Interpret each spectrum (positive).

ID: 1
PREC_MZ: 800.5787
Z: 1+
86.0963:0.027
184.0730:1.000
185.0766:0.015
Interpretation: Likely the lipid PC 36:3;O (C44H82NO9P, [M+H]+). Confidence 0.87. Elutes at 10.5 min. CE 27.5.

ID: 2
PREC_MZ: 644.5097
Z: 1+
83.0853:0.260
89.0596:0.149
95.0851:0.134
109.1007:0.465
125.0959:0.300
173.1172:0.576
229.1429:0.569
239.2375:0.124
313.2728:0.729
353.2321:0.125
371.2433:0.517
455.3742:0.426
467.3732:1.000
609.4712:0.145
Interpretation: Fragment formulas: 467.3732 C28H51O5+, 371.2433 C20H35O6+, 313.2728 C19H37O3+, 229.1429 C12H21O4+, 173.1172 C9H17O3+, 109.1007 C8H13+. Ion formula probably C36H70NO8+. Elutes at 10.5 min. CE 27.5.

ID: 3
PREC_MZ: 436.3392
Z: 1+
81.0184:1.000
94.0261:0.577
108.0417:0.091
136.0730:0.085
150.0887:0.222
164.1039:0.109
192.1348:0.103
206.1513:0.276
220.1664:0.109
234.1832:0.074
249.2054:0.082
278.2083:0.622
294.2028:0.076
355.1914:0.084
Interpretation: Ranked ion formulas (unconfirmed): C24H47NNaO4+ (90% of fragment height). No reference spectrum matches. Elutes at 10.5 min. CE 27.5.

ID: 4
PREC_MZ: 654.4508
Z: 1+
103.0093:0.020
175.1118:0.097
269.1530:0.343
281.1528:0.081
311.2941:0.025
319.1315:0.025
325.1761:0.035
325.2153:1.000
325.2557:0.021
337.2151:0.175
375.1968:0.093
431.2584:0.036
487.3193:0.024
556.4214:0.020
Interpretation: Fragment formulas: 337.2151 C23H29O2+, 325.2153 C22H29O2+, 281.1528 C19H21O2+, 269.1530 C18H21O2+, 175.1118 C12H15O+. [M+NH4]+ of C43H56O4; a weak lead is CC(C)(C)c1ccc(O)c(Cc2cc(C(C)(C)C)cc(Cc3cc(C(C)(C)C)cc(Cc4cc(C(C)(C)C)ccc4O)c3O)c2O)c1 or something close to it. Class: Benzene and substituted derivatives. Confidence 0.50. Elutes at 10.5 min. CE 27.5.
Possible structures for C43H56O4 [M+NH4]+ (probability): 28% CC(C)(C)c1ccc(O)c(Cc2cc(C(C)(C)C)cc(Cc3cc(C(C)(C)C)cc(Cc4cc(C(C)(C)C)ccc4O)c3O)c2O)c1; 6% CC(C)(C)c1cc(Cc2ccc(O)c(C(C)(C)C)c2)c(O)c(Cc2cc(C(C)(C)C)cc(Cc3ccc(O)c(C(C)(C)C)c3)c2O)c1; 4% CC(C)(C)c1cc(C(c2ccc(O)c(C(C)(C)C)c2)C(C)(c2ccc(O)c(C(C)(C)C)c2)c2ccc(O)c(C(C)(C)C)c2)ccc1O; 62% something else

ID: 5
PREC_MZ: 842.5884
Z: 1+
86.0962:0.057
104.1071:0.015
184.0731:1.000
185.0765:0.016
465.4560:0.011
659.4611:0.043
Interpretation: Fragments: 659.4611 C36H68O8P+, 86.0962 C5H12N+. Tentatively the lipid PC 38:4;O2 (C46H84NO10P, [M+H]+). Confidence 0.52. Elutes at 10.5 min. CE 27.5.

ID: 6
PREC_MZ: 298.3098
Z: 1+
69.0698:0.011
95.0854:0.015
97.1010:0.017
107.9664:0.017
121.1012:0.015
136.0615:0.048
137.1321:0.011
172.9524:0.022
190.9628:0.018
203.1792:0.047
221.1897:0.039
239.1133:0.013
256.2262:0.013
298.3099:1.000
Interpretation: Ion formula probably C19H40NO+. A better scan would help confirm this. Elutes at 10.5 min. CE 27.5.

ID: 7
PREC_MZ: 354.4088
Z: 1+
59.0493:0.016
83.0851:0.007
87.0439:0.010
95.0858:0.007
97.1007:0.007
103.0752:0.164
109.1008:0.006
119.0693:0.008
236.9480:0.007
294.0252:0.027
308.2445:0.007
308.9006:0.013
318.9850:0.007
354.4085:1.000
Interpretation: Fragments with one fitting formula: 103.0752 C5H11O2+, 87.0439 C4H7O2+, 59.0493 C3H7O+. Formula: undetermined. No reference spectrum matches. Elutes at 10.6 min. CE 27.5.

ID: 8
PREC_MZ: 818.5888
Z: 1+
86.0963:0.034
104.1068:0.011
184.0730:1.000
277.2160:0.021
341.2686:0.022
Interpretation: Likely the lipid PC 36:2;O2 (C44H84NO10P, [M+H]+). Confidence 0.84. Elutes at 10.6 min. CE 27.5.

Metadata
MS platform: Thermo Q Exactive Orbitrap
Run details: run type: pooled QC; method: positive mode; genotype: WT; treatment: Control Diet; chromatography: Reversed phase; Imtakt Cadenza CD-C18 (150 x 2.1mm, 3um); sample source: Heart
Dataset: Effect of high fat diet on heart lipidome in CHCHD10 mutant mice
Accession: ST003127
